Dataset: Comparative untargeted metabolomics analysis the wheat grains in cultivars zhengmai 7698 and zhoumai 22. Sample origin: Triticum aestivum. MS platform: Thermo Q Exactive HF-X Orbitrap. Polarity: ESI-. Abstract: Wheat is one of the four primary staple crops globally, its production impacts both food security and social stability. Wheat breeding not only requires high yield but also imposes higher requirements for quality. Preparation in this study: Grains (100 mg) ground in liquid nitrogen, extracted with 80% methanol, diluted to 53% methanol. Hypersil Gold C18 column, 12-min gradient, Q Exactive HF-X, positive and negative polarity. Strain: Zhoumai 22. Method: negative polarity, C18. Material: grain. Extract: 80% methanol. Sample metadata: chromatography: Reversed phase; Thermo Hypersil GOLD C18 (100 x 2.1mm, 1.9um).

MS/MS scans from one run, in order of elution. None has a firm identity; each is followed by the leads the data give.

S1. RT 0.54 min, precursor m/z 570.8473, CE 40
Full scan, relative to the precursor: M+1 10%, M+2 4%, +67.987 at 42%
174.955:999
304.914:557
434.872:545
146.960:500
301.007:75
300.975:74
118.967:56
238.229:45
Reads as inorganic or metal-containing ion.

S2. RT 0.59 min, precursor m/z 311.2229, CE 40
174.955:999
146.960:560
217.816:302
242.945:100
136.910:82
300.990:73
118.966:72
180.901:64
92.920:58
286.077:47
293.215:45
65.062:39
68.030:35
Tentative composition C18H31O4-. The call may need more than this one scan. Some main peaks are unassigned, so the spectrum may be mixed. The spectrum may be mixed.

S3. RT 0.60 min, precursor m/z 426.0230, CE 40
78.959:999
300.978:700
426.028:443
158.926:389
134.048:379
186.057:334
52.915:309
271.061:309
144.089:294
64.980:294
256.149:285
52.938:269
Tentatively Adenosine 5'-diphosphate, Nc1ncnc2c1ncn2C1OC(COP(=O)(O)OP(=O)(O)O)C(O)C1O or a related isomer (C10H15N5O10P2, [M-H]-).

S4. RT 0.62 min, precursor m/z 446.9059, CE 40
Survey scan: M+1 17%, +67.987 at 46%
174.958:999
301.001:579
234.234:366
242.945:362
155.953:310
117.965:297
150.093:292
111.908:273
Reads as inorganic or metal-containing ion.

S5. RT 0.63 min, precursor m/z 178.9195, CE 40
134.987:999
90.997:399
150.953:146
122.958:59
Reads as inorganic or metal-containing ion. The spectrum may be mixed.

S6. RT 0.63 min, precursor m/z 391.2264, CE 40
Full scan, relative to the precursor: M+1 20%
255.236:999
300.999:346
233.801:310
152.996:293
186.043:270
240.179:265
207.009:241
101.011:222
Tentative composition C19H36O6P-. Some main peaks are unassigned, so the spectrum may be mixed.

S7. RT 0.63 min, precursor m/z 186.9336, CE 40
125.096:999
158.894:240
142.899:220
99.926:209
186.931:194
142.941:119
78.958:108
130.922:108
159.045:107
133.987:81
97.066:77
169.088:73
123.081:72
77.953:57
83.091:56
Reads as inorganic or metal-containing ion. The spectrum may be mixed.

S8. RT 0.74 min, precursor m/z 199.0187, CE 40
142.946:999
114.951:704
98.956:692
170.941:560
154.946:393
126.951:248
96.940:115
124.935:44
Reads as inorganic or metal-containing ion. The spectrum may be mixed.
